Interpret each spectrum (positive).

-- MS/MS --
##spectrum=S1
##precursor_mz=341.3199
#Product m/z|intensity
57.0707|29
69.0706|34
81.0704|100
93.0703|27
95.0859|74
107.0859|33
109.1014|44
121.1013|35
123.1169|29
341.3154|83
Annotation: Ranked ion formulas (unconfirmed): C25H41+ (77% of fragment height). If C25H41+: fragment formulas: 123.1169 C9H15+, 121.1013 C9H13+, 109.1014 C8H13+, 107.0859 C8H11+, 95.0859 C7H11+, 93.0703 C7H9+, 81.0704 C6H9+, 69.0706 C5H9+, 57.0707 C4H9+. Energy setting: 27.5.

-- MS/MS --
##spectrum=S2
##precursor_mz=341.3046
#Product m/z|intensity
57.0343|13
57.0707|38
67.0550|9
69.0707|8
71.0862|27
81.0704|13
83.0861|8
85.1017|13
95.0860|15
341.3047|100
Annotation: Likely the lipid MG 18:0 (C21H42O4, [M+H-H2O]+). Energy setting: 27.5.
Peak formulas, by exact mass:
  341.3047 = C21H41O3+ precursor
  95.0860 = C7H11+
  85.1017 = C6H13+
  83.0861 = C6H11+
  81.0704 = C6H9+
  71.0862 = C5H11+
  69.0707 = C5H9+
  67.0550 = C5H7+
  57.0707 = C4H9+
  57.0343 = C3H5O+

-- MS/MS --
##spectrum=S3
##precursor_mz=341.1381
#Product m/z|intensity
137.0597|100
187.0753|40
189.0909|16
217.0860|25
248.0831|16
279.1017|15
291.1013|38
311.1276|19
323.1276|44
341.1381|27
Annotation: Likely pinoresinol, COc1cc(C2OCC3C(c4ccc(O)c(OC)c4)OCC23)ccc1O (C20H22O6, [M+H-H2O]+). Energy setting: 27.5.
Ranked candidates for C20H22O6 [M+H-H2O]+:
  pinoresinol, COc1cc(C2OCC3C(c4ccc(O)c(OC)c4)OCC23)ccc1O: 71%
  COc1cc(C2c3cc(O)c(OC)cc3CC3C(O)OCC23)ccc1O: 8%
  COc1cc(C2c3cc(O)c(OC)cc3C(O)C3COCC23)ccc1O: 7%
  other: 14%
Peak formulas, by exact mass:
  341.1381 = C20H21O5+ precursor
  323.1276 = C20H19O4+
  311.1276 = C19H19O4+
  291.1013 = C19H15O3+
  279.1017 = C18H15O3+
  248.0831 = C17H12O2+•
  217.0860 = C13H13O3+
  189.0909 = C12H13O2+
  187.0753 = C12H11O2+
  137.0597 = C8H9O2+

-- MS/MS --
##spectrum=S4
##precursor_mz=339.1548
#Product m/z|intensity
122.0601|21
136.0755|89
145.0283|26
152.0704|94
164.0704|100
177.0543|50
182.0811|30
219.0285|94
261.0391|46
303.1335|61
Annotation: Losses from the precursor: 2 H2O to 303.1335, C8H13NO5 to 136.0755. Ranked ion formulas (unconfirmed): C16H23N2O6+ (76% of fragment height). The first would be C16H22N2O6 as [M+H]+. If C16H23N2O6+: assigned ions: 303.1335 C16H19N2O4+, 182.0811 C9H12NO3+, 177.0543 C10H9O3+, 164.0704 C9H10NO2+, 152.0704 C8H10NO2+, 145.0283 C9H5O2+, 136.0755 C8H10NO+, 122.0601 C7H8NO+. Energy setting: 27.5.

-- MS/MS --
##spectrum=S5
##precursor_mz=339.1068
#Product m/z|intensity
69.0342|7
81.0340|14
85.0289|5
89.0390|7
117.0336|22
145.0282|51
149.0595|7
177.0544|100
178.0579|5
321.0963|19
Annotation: Tentatively HY-N2723, COc1cc(C=CC(=O)OCC2OC(O)C(O)C(O)C2O)ccc1O or a related isomer (C16H20O9, [M+H-H2O]+). Energy setting: 27.5.
Ranked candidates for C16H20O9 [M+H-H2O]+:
  HY-N2723, COc1cc(C=CC(=O)OCC2OC(O)C(O)C(O)C2O)ccc1O: 19%
  Feruloyl Hexoside, COc1cc(C=CC(=O)OC2OC(CO)C(O)C(O)C2O)ccc1O: 14%
  other: 67%
Peak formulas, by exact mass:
  321.0963 = C16H17O7+
  177.0544 = C10H9O3+
  149.0595 = C9H9O2+
  145.0282 = C9H5O2+
  117.0336 = C8H5O+
  89.0390 = C7H5+
  85.0289 = C4H5O2+
  81.0340 = C5H5O+
  69.0342 = C4H5O+

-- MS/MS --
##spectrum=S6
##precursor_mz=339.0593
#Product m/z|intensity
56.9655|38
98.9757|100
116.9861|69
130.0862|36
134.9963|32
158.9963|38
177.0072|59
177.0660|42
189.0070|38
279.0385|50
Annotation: Losses from the precursor: C2H4O2 to 279.0385, C6H10O5 to 177.0072, C6H12O6 to 158.9963. Small ions: 130.0862 C6H12NO2+. Energy setting: 27.5.

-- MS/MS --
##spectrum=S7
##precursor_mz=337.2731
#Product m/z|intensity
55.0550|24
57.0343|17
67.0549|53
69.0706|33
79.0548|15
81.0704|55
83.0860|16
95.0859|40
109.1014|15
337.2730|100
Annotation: Likely the lipid MG 18:2 (C21H38O4, [M+H-H2O]+). Energy setting: 27.5.
Peak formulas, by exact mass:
  337.2730 = C21H37O3+ precursor
  109.1014 = C8H13+
  95.0859 = C7H11+
  83.0860 = C6H11+
  81.0704 = C6H9+
  79.0548 = C6H7+
  69.0706 = C5H9+
  67.0549 = C5H7+
  57.0343 = C3H5O+
  55.0550 = C4H7+

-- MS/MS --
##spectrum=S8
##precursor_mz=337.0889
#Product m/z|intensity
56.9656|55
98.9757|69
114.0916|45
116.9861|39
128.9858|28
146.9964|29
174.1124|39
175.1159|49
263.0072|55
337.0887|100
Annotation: Likely calcium adduct ion: CaC8H22N2O8Na+. Energy setting: 27.5.

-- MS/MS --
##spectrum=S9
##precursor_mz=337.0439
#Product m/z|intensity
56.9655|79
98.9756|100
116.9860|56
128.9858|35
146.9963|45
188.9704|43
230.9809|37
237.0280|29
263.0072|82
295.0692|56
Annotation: Likely calcium adduct ion: CaC10H17O10+. Energy setting: 27.5.

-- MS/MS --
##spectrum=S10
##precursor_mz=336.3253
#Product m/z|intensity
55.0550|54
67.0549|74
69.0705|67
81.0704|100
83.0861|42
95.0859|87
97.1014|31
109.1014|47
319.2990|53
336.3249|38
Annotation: A weak lead: FA 22:2 amide, C22H41NO, [M+H]+. Energy setting: 27.5.
Peak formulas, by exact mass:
  336.3249 = C22H42NO+ precursor
  319.2990 = C22H39O+
  109.1014 = C8H13+
  97.1014 = C7H13+
  95.0859 = C7H11+
  83.0861 = C6H11+
  81.0704 = C6H9+
  69.0705 = C5H9+
  67.0549 = C5H7+
  55.0550 = C4H7+

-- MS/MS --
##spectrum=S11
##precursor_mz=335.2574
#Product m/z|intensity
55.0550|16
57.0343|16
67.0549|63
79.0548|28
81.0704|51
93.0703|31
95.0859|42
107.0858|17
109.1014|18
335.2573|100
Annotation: A weak lead: MG 18:3, C21H36O4, [M+H-H2O]+. Energy setting: 27.5.
Peak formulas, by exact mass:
  335.2573 = C21H35O3+ precursor
  109.1014 = C8H13+
  107.0858 = C8H11+
  95.0859 = C7H11+
  93.0703 = C7H9+
  81.0704 = C6H9+
  79.0548 = C6H7+
  67.0549 = C5H7+
  57.0343 = C3H5O+
  55.0550 = C4H7+

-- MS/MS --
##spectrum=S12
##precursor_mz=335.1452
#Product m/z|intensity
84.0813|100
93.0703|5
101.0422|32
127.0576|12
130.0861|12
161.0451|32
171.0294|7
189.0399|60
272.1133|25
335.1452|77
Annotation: Likely Lipoyllysine, NC(CCCCNC(=O)CCCCC1CCSS1)C(=O)O (C14H26N2O3S2, [M+H]+). Class: Dithiolanes. Energy setting: 27.5.
Ranked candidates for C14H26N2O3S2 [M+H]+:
  Lipoyllysine, NC(CCCCNC(=O)CCCCC1CCSS1)C(=O)O: 71%
  6-amino-2-[5-(dithiolan-3-yl)pentanoylamino]hexanoic acid, NCCCCC(NC(=O)CCCCC1CCSS1)C(=O)O: 4%
  other: 25%
Peak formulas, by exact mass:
  335.1452 = C14H27N2O3S2+ precursor
  272.1133 = C13H22NOS2+
  189.0399 = C8H13OS2+
  171.0294 = C8H11S2+
  161.0451 = C7H13S2+
  130.0861 = C6H12NO2+
  127.0576 = C7H11S+
  101.0422 = C5H9S+
  93.0703 = C7H9+
  84.0813 = C5H10N+

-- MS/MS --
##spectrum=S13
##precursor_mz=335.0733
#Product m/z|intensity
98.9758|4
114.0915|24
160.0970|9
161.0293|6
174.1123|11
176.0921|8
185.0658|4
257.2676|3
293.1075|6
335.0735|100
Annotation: Small ions: 174.1123 C8H16NO3+, 160.0970 C7H14NO3+, 114.0915 C6H12NO+. Energy setting: 27.5.

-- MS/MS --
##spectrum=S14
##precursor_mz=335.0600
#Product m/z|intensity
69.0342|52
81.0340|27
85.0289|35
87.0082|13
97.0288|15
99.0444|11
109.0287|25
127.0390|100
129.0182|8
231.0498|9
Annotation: Ion formula probably C12H15O11+. Energy setting: 27.5.
Peak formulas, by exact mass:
  231.0498 = C9H11O7+
  129.0182 = C5H5O4+
  127.0390 = C6H7O3+
  109.0287 = C6H5O2+
  99.0444 = C5H7O2+
  97.0288 = C5H5O2+
  87.0082 = C3H3O3+
  85.0289 = C4H5O2+
  81.0340 = C5H5O+
  69.0342 = C4H5O+

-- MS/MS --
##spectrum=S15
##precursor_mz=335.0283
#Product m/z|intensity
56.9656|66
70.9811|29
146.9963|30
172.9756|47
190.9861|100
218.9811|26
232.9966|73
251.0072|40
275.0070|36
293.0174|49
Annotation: Likely calcium adduct ion: CaC10H15O10+. Energy setting: 27.5.

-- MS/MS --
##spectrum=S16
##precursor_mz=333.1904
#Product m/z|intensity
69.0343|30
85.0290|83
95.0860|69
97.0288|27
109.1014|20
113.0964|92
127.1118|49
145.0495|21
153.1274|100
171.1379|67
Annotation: Losses from the precursor: C6H10O5 to 171.1379, C6H12O6 to 153.1274. Small ions: 171.1379 C10H19O2+, 153.1274 C10H17O+, 145.0495 C6H9O4+, 127.1118 C8H15O+, 113.0964 C7H13O+, 109.1014 C8H13+, 97.0288 C5H5O2+, 95.0860 C7H11+, 85.0290 C4H5O2+. Energy setting: 27.5.

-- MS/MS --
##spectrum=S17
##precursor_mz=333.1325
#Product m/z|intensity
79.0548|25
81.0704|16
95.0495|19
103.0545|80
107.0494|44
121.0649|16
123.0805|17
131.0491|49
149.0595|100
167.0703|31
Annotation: Ion formula probably C18H21O6+. Energy setting: 27.5.
Peak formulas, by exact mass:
  167.0703 = C9H11O3+
  149.0595 = C9H9O2+
  131.0491 = C9H7O+
  123.0805 = C8H11O+
  121.0649 = C8H9O+
  107.0494 = C7H7O+
  103.0545 = C8H7+
  95.0495 = C6H7O+
  81.0704 = C6H9+
  79.0548 = C6H7+

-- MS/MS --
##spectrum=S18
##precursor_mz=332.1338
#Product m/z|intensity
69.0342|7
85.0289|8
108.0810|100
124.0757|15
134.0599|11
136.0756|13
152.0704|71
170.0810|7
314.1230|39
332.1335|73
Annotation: Tentatively Pyridoxine + O-Hex, Cc1ncc(COC2OC(CO)C(O)C(O)C2O)c(CO)c1O or a related isomer (C14H21NO8, [M+H]+). Energy setting: 27.5.
Ranked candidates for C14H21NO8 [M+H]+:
  Pyridoxine + O-Hex, Cc1ncc(COC2OC(CO)C(O)C(O)C2O)c(CO)c1O: 24%
  Cc1ncc(COCC2OC(O)C(O)C(O)C2O)c(CO)c1O: 6%
  Cc1ncc(COC2(CO)OC(CO)C(O)C2O)c(CO)c1O: 4%
  other: 66%
Peak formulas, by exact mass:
  332.1335 = C14H22NO8+ precursor
  314.1230 = C14H20NO7+
  170.0810 = C8H12NO3+
  152.0704 = C8H10NO2+
  136.0756 = C8H10NO+
  134.0599 = C8H8NO+
  124.0757 = C7H10NO+
  108.0810 = C7H10N+
  85.0289 = C4H5O2+
  69.0342 = C4H5O+

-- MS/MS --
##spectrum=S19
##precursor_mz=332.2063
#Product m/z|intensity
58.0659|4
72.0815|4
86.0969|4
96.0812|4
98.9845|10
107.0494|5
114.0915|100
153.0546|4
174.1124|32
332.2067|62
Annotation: Ranked ion formulas (unconfirmed): C16H30NO6+ (74% of fragment height). If C16H30NO6+: fragment formulas: 174.1124 C8H16NO3+, 153.0546 C8H9O3+, 114.0915 C6H12NO+, 107.0494 C7H7O+, 96.0812 C6H10N+, 58.0659 C3H8N+. Energy setting: 27.5.

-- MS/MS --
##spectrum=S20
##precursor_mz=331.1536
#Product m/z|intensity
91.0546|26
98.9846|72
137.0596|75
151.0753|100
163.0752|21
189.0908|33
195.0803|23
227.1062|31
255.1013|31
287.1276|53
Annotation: C19H23O5+; most likely C19H22O5 as [M+H]+. No structure assigned. Energy setting: 27.5.
Peak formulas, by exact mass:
  287.1276 = C17H19O4+
  255.1013 = C16H15O3+
  227.1062 = C15H15O2+
  195.0803 = C14H11O+
  189.0908 = C12H13O2+
  163.0752 = C10H11O2+
  151.0753 = C9H11O2+
  137.0596 = C8H9O2+
  91.0546 = C7H7+

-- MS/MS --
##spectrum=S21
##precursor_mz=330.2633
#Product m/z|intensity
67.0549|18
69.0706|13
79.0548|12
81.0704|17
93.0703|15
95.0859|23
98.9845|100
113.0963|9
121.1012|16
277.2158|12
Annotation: Ion formula probably C18H36NO4+. The call may need more than this one scan. Energy setting: 27.5.
Peak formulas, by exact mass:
  277.2158 = C18H29O2+
  121.1012 = C9H13+
  113.0963 = C7H13O+
  95.0859 = C7H11+
  93.0703 = C7H9+
  81.0704 = C6H9+
  79.0548 = C6H7+
  69.0706 = C5H9+
  67.0549 = C5H7+

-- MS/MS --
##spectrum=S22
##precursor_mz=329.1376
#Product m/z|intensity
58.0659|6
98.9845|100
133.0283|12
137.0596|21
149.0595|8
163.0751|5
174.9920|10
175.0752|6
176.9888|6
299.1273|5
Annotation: Ion formula probably C19H21O5+. The call may need more than this one scan. Some main peaks are unassigned, so the spectrum may be mixed. Energy setting: 27.5.

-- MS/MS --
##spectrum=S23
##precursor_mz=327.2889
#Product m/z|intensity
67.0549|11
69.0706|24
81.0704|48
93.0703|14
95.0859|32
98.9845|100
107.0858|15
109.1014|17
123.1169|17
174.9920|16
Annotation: C20H39O3+; most likely C20H38O3 as [M+H]+. No structure assigned. Energy setting: 27.5.
Peak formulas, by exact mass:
  123.1169 = C9H15+
  109.1014 = C8H13+
  107.0858 = C8H11+
  95.0859 = C7H11+
  93.0703 = C7H9+
  81.0704 = C6H9+
  69.0706 = C5H9+
  67.0549 = C5H7+

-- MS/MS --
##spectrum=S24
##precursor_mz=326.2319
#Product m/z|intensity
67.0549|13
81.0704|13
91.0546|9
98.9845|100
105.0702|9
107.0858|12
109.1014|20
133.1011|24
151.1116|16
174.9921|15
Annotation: C18H32NO4+; most likely C18H28O4 as [M+NH4]+. No structure assigned. Some main peaks are unassigned, so the spectrum may be mixed. Energy setting: 27.5.

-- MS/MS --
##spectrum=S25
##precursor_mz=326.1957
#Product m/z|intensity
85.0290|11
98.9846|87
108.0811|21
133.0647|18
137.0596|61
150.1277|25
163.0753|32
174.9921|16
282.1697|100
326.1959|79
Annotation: Small ions: 150.1277 C10H16N+, 108.0811 C7H10N+, 85.0290 C4H5O2+. Energy setting: 27.5.

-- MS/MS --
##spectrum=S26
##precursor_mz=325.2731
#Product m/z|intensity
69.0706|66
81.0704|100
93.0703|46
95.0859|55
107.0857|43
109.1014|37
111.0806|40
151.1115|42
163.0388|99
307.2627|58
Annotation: C20H37O3+; most likely C20H36O3 as [M+H]+. No structure assigned. Energy setting: 27.5.
Peak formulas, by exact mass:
  307.2627 = C20H35O2+
  151.1115 = C10H15O+
  111.0806 = C7H11O+
  109.1014 = C8H13+
  107.0857 = C8H11+
  95.0859 = C7H11+
  93.0703 = C7H9+
  81.0704 = C6H9+
  69.0706 = C5H9+

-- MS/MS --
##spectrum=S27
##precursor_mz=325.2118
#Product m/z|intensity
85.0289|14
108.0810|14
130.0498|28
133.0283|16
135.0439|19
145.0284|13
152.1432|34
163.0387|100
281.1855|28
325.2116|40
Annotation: Small ions: 152.1432 C10H18N+, 130.0498 C5H8NO3+, 108.0810 C7H10N+, 85.0289 C4H5O2+. Energy setting: 27.5.

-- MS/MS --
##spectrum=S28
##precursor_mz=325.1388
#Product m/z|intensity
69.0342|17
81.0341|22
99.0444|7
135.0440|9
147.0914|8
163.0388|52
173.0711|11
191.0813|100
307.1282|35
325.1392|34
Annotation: Likely Quinoxalinedione + 2Methyl +, Cc1cc2[nH]c(=O)c(=O)n(CC(O)C(O)C(O)CO)c2cc1C (C15H20N2O6, [M+H]+). Energy setting: 27.5.
Ranked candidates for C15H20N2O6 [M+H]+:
  Quinoxalinedione + 2Methyl +, Cc1cc2[nH]c(=O)c(=O)n(CC(O)C(O)C(O)CO)c2cc1C: 75%
  other: 25%
Peak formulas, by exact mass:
  325.1392 = C15H21N2O6+ precursor
  307.1282 = C15H19N2O5+
  191.0813 = C10H11N2O2+
  173.0711 = C10H9N2O+
  163.0388 = C9H7O3+
  147.0914 = C9H11N2+
  135.0440 = C8H7O2+
  99.0444 = C5H7O2+
  81.0341 = C5H5O+
  69.0342 = C4H5O+

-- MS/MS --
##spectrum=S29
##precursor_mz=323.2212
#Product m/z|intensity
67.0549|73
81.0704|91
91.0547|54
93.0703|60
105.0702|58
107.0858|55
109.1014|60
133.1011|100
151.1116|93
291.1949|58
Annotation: A weak lead: FA 18:4;O2 methyl ester, C19H30O4, [M+H]+. Energy setting: 27.5.
Peak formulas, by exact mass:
  291.1949 = C18H27O3+
  151.1116 = C10H15O+
  133.1011 = C10H13+
  109.1014 = C8H13+
  107.0858 = C8H11+
  105.0702 = C8H9+
  93.0703 = C7H9+
  91.0547 = C7H7+
  81.0704 = C6H9+
  67.0549 = C5H7+

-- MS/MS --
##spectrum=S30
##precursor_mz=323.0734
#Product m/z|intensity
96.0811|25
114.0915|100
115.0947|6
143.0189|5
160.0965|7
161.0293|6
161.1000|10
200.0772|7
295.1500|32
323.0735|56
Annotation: Small ions: 160.0965 C7H14NO3+, 114.0915 C6H12NO+, 96.0811 C6H10N+. Energy setting: 27.5.

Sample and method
Source given for the study: Ziziphus jujuba
Instrument: Q Exactive
Study: Reference metabolome of Ziziphus jujuba, several tissues, redundant spectra removed
